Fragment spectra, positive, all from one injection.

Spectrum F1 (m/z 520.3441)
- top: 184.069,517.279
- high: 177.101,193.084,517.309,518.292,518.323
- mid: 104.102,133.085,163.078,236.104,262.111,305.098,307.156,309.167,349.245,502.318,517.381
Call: The ion is C26H51NO7P+. A better scan would help confirm this. Observed at 4.3 min.

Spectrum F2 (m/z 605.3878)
- top: 605.387 [C29H58NaO11+ (precursor)]
- mid: 319.225,337.108 [C11H22NaO10+],337.232 [C18H34NaO4+],603.368,603.409
- low: 207.135,261.111,282.122,293.138,339.200 [C15H31O8+],347.164 [C14H28NaO8+],365.140 [C13H26NaO10+],409.351,425.210,452.154,587.418,602.227
Call: Tentative composition C29H58NaO11+. Another ion of the same compound would help confirm this. Observed at 4.4 min.

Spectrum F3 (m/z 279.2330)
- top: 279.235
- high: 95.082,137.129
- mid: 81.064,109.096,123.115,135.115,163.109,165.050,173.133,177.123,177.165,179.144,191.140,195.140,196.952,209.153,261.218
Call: Not annotated. Observed at 4.4 min.

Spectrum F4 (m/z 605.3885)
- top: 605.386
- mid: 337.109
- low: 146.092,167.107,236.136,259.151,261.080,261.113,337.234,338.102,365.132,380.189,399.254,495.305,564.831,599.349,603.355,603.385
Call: Tentative composition C29H58NaO11+. Another ion of the same compound would help confirm this. Observed at 4.4 min.

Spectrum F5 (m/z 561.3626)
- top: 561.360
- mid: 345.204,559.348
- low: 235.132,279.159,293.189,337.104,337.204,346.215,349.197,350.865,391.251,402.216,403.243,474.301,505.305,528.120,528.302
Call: Tentative composition C26H55N2NaO7P+. Another ion of the same compound would help confirm this. Observed at 4.5 min.

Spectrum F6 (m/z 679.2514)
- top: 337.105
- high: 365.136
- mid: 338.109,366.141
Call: Formula candidates: C33H44O13P+, score 0.11. Observed at 4.5 min.

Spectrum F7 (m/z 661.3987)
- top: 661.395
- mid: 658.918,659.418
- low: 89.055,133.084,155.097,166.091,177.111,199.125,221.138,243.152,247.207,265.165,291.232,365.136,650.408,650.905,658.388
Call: Tentative composition C30H61O15+. Observed at 4.6 min.

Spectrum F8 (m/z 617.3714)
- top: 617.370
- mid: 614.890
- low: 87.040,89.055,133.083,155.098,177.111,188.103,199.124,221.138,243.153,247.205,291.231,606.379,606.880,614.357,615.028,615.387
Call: Tentative composition C28H57O14+. A better scan would help confirm this. Observed at 4.6 min.

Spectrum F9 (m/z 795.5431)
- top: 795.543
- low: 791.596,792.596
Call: Tentative composition C39H80NaO14+. Another ion of the same compound would help confirm this. Observed at 4.8 min.

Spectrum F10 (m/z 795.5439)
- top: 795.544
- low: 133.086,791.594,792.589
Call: Tentative composition C39H80NaO14+. Another ion of the same compound would help confirm this. Observed at 4.8 min.

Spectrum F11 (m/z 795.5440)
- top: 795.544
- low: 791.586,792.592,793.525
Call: Tentative composition C39H80NaO14+. Another ion of the same compound would help confirm this. Observed at 4.9 min.

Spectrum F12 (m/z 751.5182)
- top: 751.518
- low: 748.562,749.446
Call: The ion is C37H76NaO13+. Another ion of the same compound would help confirm this. Observed at 4.9 min.

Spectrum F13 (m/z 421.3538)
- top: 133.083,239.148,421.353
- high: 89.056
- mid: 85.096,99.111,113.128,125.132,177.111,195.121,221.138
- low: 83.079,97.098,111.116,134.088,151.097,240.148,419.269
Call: The ion is C23H49O6+. A better scan would help confirm this. Observed at 4.9 min.

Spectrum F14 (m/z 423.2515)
- top: 180.989 [C4H6O6P+]
- high: 237.052 [C8H14O6P+]
- mid: 152.993 [C3H6O5P+],162.977 [C4H4O5P+],198.999 [C4H8O7P+],293.115 [C12H22O6P+],311.126 [C12H24O7P+],349.178 [C16H30O6P+ (loss of C4H10O)],367.189 [C16H32O7P+ (loss of C4H8)],423.252 [C20H40O7P+ (precursor)]
- low: 134.982,181.991,255.063 [C8H16O7P+]
Call: [M+H]+ of C20H39O7P, probably dibutyl 2-dibutoxyphosphorylbutanedioate, CCCCOC(=O)CC(C(=O)OCCCC)P(=O)(OCCCC)OCCCC. Observed at 4.9 min.
Chance of each structure for C20H39O7P [M+H]+: dibutyl 2-dibutoxyphosphorylbutanedioate, CCCCOC(=O)CC(C(=O)OCCCC)P(=O)(OCCCC)OCCCC: 0.76 | not listed: 0.24

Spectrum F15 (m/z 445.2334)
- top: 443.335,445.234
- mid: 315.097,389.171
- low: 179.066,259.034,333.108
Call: Tentative composition C20H39NaO7P+. Observed at 4.9 min.

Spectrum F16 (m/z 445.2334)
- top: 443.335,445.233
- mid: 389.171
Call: Tentative composition C20H39NaO7P+. Observed at 5.0 min.

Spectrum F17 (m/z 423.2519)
- top: 180.989 [C4H6O6P+]
- high: 237.052 [C8H14O6P+]
- mid: 134.983 [C3H4O4P+],152.994 [C3H6O5P+],162.977 [C4H4O5P+],198.999 [C4H8O7P+],255.062 [C8H16O7P+],293.116 [C12H22O6P+],311.126 [C12H24O7P+],349.178 [C16H30O6P+ (loss of C4H10O)],367.188 [C16H32O7P+ (loss of C4H8)],423.252 [C20H40O7P+ (precursor)]
Call: [M+H]+ of C20H39O7P, probably dibutyl 2-dibutoxyphosphorylbutanedioate, CCCCOC(=O)CC(C(=O)OCCCC)P(=O)(OCCCC)OCCCC. Observed at 5.0 min.
Chance of each structure for C20H39O7P [M+H]+: dibutyl 2-dibutoxyphosphorylbutanedioate, CCCCOC(=O)CC(C(=O)OCCCC)P(=O)(OCCCC)OCCCC: 0.76 | not listed: 0.24

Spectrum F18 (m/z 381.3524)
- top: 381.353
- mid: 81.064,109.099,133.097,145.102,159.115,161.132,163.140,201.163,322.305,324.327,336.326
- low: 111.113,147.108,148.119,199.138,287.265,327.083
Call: Tentative composition C28H45+. Observed at 5.0 min.

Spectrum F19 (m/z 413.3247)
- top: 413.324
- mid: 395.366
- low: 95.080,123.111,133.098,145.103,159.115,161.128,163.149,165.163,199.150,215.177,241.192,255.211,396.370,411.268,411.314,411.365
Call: Tentative composition C22H46NaO5+. Another ion of the same compound would help confirm this. Observed at 5.0 min.

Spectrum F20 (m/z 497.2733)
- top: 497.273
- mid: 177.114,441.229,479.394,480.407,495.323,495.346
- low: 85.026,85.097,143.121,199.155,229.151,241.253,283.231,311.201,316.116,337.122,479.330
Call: The ion is C24H42NaO9+. Another ion of the same compound would help confirm this. Observed at 5.1 min.

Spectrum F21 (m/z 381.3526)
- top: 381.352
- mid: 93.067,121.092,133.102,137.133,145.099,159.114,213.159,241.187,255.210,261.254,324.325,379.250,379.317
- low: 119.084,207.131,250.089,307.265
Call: Tentative composition C28H45+. A better scan would help confirm this. Observed at 5.1 min.

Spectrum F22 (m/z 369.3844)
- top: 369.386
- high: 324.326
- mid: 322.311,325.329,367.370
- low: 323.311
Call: Mass differences fit C2H7N to 324.326. Formula candidates: C23H49N2O+, score 0.38. Observed at 5.1 min.

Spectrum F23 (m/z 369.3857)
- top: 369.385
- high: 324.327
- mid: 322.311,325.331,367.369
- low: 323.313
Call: [M+H]+ of C23H48N2O; a weak lead is Stearamidopropyl dimethylamine, CCCCCCCCCCCCCCCCCC(=O)NCCCN(C)C or something close to it. Observed at 5.1 min.

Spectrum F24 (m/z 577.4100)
- top: 397.347 [C28H45O+]
- high: 398.351
- mid: 399.353,415.358 [C28H47O2+],575.414,577.410 [C34H57O7+ (precursor)]
Call: Tentative composition C34H57O7+. A better scan would help confirm this. Observed at 5.1 min.
Chance of each structure for C34H56O7 [M+H]+: CC1CCC2(CC3CC4C5CCC6CC(OC7OC(CO)C(O)C(O)C7O)CCC6(C)C5CCC4(C)C3C2C)OC1: 0.16 | CC(C)C(C)CCC(C)C1CCC2C3CC=C4CC(OC5OC(CO)C(O)C(O)C5O)CCC4(C)C3C(=O)CC12C: 0.10 | not listed: 0.74

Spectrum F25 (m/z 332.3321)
- top: 332.333 [C23H42N+ (precursor)]
- mid: 240.268 [C16H34N+ (loss of C7H8)]
- low: 89.055,91.050,149.055,150.062,151.092,171.101,196.140,198.080,221.044,241.271,242.217,276.874,306.665
Call: Likely Benzyl-dimethyl-tetradecylammonium, CCCCCCCCCCCCCC[N+](C)(C)Cc1ccccc1 or a close isomer (C23H42N, [M]+). A better scan would help confirm this. Observed at 5.1 min.
Chance of each structure: Benzyl-dimethyl-tetradecylammonium, CCCCCCCCCCCCCC[N+](C)(C)Cc1ccccc1 as [M]+: 0.39 | N-benzylhexadecan-1-amine, CCCCCCCCCCCCCCCCNCc1ccccc1 as [M+H]+: 0.04 | Piptamine(antibiotic), CCCCCCCCCCCCCCCN(C)Cc1ccccc1 as [M+H]+: 0.04 | benzyl-dodecyl-diethylazanium, CCCCCCCCCCCC[N+](CC)(CC)Cc1ccccc1 as [M]+: 0.03 | not listed: 0.50

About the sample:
Sample origin: Homo sapiens
Mass spectrometer: maXis
Study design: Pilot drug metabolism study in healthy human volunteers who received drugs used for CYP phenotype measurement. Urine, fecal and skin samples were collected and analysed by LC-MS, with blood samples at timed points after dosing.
Clinical group: healthy
Material: skin
Project: DrugMetabolism
